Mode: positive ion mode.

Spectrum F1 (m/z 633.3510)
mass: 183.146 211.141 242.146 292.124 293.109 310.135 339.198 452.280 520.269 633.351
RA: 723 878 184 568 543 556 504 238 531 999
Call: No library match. No confident formula. RT 3.7 min.

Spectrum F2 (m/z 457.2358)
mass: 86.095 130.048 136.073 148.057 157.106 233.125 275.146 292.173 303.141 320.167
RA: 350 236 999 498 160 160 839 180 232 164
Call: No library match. No confident formula. By mass alone: 86.095 C5H12N+. Possible markers: 86.095 (leucine or isoleucine immonium). RT 3.7 min.

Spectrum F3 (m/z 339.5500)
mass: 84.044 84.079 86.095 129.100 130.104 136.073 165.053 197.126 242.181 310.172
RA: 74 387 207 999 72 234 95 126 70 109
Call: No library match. No confident formula. By mass alone: 86.095 C5H12N+, 84.079 C5H10N+. Possible markers: 86.095 (leucine or isoleucine immonium), 84.079 (lysine or pipecolate immonium). RT 3.7 min.

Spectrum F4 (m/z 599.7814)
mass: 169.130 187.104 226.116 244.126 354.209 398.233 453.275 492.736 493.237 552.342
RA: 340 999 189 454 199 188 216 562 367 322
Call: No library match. No confident formula. RT 3.8 min.

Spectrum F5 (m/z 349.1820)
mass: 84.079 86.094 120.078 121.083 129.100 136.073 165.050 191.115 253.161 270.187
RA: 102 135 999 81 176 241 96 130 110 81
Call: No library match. No confident formula. By mass alone: 86.094 C5H12N+, 84.079 C5H10N+. RT 3.8 min.

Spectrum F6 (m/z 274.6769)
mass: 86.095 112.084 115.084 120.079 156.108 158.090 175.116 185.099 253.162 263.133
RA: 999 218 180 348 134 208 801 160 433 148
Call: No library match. No confident formula. RT 3.8 min.

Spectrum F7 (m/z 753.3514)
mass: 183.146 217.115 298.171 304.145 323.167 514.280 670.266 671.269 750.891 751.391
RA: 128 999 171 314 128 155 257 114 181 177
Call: Best ion formula, uncertain: C35H50N6NaO11+. This ion alone may not settle the call. RT 3.8 min.

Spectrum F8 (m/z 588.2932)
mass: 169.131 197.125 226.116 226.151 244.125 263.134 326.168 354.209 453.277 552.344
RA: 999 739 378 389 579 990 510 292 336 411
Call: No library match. No confident formula. RT 3.8 min.

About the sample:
Source given for the study: food metagenome
Mass spectrometer: maXis
Extract: ethanol
Material: food and beverage
Method: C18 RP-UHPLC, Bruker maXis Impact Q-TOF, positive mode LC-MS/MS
Data set: Global Foodomics dataset 3500
MassIVE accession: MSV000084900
